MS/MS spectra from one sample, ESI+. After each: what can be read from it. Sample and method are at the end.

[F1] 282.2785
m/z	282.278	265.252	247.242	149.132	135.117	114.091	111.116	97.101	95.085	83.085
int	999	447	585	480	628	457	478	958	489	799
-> Tentatively the lipid FA 18:1 amide (C18H35NO, [M+H]+). Retention 1241 s.
Assigned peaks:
  282.278: C18H36NO+ (precursor)
  265.252: C18H33O+ (loss of NH3)
  247.242: C18H31+ (loss of H2O + NH3)
  149.132: C11H17+
  135.117: C10H15+
  114.091: C6H12NO+
  111.116: C8H15+
  97.101: C7H13+
  95.085: C7H11+
  83.085: C6H11+

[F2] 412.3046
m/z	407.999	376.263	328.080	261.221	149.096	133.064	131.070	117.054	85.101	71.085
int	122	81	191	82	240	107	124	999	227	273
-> Likely formula C23H38O5 ([M+NH4]+, ion C23H42NO5+). Retention 1245 s.
Assigned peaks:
  261.221: C18H29O+
  149.096: C10H13O+
  133.064: C9H9O+
  131.070: C6H11O3+
  117.054: C5H9O3+
  85.101: C6H13+
  71.085: C5H11+

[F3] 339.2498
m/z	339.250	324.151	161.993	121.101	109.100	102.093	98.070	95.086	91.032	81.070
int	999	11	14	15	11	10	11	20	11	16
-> [M+Na]+ of C18H36O4; a weak lead is 9,10-Dihydroxystearic acid, CCCCCCCCC(O)C(O)CCCCCCCC(=O)O or something close to it. Retention 1246 s.

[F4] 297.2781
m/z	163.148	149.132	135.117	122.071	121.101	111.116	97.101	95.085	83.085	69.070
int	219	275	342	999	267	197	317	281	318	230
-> The ion is C19H37O2+. Retention 1251 s.
Assigned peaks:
  163.148: C12H19+
  149.132: C11H17+
  135.117: C10H15+
  121.101: C9H13+
  111.116: C8H15+
  97.101: C7H13+
  95.085: C7H11+
  83.085: C6H11+
  69.070: C5H9+

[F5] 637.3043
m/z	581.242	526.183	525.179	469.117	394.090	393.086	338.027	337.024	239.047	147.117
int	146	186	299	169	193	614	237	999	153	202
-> Best ion formula, uncertain: C33H51O8P2+. Retention 1253 s.
Assigned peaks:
  581.242: C29H43O8P2+ (loss of C4H8)
  525.179: C25H35O8P2+
  469.117: C21H27O8P2+
  393.086: C15H23O8P2+
  337.024: C11H15O8P2+
  239.047: C11H12O4P+
  147.117: C11H15+
Structure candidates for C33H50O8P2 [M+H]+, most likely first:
  CC(C)(C)c1ccc(OP2(=O)OCC3(CO2)COP(=O)(Oc2ccc(C(C)(C)C)cc2C(C)(C)C)OC3)c(C(C)(C)C)c1, p=47%
  none of these, p=53%

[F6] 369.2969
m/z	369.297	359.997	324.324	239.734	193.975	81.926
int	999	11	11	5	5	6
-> The ion is C20H42NaO4+. Another ion of the same compound would help confirm this. Retention 1257 s.

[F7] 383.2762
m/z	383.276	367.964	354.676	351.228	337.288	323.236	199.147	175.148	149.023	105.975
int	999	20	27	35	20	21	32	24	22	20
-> Best ion formula, uncertain: C20H40NaO5+. Another ion of the same compound would help confirm this. Retention 1258 s.

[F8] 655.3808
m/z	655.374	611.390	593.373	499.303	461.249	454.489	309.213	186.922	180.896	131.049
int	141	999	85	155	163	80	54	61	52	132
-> Best ion formula, uncertain: C36H56NaO9+. Retention 1259 s.
Assigned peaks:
  655.374: C36H56NaO9+ (precursor)
  611.390: C35H56NaO7+ (loss of CO2)
  461.249: C24H38NaO7+
  131.049: C9H7O+

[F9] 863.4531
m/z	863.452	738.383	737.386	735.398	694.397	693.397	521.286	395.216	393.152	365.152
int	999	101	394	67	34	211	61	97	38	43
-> Likely formula C47H68O13 ([M+Na]+, ion C47H68NaO13+). Another ion of the same compound would help confirm this. Retention 1262 s.
Assigned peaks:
  863.452: C47H68NaO13+ (precursor)
  521.286: C30H42NaO6+
  365.152: C26H21O2+

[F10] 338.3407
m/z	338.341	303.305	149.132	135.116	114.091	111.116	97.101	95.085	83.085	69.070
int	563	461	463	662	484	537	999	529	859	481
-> Likely formula C22H43NO ([M+H]+, ion C22H44NO+). Likely class: Fatty Acyls. Retention 1275 s.
Assigned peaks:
  338.341: C22H44NO+ (precursor)
  303.305: C22H39+ (loss of H2O + NH3)
  149.132: C11H17+
  135.116: C10H15+
  114.091: C6H12NO+
  111.116: C8H15+
  97.101: C7H13+
  95.085: C7H11+
  83.085: C6H11+
  69.070: C5H9+

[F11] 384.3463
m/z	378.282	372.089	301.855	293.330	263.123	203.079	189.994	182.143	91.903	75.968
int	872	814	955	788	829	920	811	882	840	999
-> The ion is C23H46NO3+. This scan alone may not settle the call. Retention 1278 s.

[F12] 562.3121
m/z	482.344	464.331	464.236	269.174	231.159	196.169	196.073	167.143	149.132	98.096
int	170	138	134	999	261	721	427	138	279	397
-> Low-mass fragments fit 167.143 C11H19O+, 149.132 C11H17+, 98.096 C6H12N+. Formula: undetermined. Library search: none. Retention 1279 s.

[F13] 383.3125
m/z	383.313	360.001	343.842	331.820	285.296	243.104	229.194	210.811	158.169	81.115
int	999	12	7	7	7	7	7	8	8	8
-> Best ion formula, uncertain: C21H44NaO4+. Another ion of the same compound would help confirm this. Retention 1283 s.

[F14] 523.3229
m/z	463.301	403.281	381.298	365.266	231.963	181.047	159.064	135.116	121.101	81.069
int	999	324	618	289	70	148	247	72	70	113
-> Likely formula C27H48O8 ([M+Na]+, ion C27H48NaO8+). Retention 1286 s.
Assigned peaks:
  463.301: C25H44NaO6+ (loss of C2H4O2)
  403.281: C23H40NaO4+
  381.298: C23H41O4+
  181.047: C7H10NaO4+
  159.064: C7H11O4+
  135.116: C10H15+
  121.101: C9H13+
  81.069: C6H9+
Structure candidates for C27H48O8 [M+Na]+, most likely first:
  2,3-diacetyloxypropyl 12-acetyloxyoctadecanoate, CCCCCCC(CCCCCCCCCCC(=O)OCC(COC(C)=O)OC(C)=O)OC(C)=O, p=30%
  1,3-diacetyloxypropan-2-yl 12-acetyloxyoctadecanoate, CCCCCCC(CCCCCCCCCCC(=O)OC(COC(C)=O)COC(C)=O)OC(C)=O, p=13%
  CCCCCCCC(CCCCCCCCCC(=O)OCC(COC(C)=O)OC(C)=O)OC(C)=O, p=10%
  2,3-diacetyloxypropyl 10-acetyloxyoctadecanoate, CCCCCCCCC(CCCCCCCCC(=O)OCC(COC(C)=O)OC(C)=O)OC(C)=O, p=5%
  2,3-diacetyloxypropyl 3-acetyloxyoctadecanoate, CCCCCCCCCCCCCCCC(CC(=O)OCC(COC(C)=O)OC(C)=O)OC(C)=O, p=4%
  none of these, p=38%

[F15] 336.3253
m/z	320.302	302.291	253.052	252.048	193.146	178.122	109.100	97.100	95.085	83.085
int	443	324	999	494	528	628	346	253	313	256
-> The ion is C22H42NO+. This scan alone may not settle the call. Retention 1297 s.

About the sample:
Source given for the study: environmental samples
MS platform: Q Exactive
Preparation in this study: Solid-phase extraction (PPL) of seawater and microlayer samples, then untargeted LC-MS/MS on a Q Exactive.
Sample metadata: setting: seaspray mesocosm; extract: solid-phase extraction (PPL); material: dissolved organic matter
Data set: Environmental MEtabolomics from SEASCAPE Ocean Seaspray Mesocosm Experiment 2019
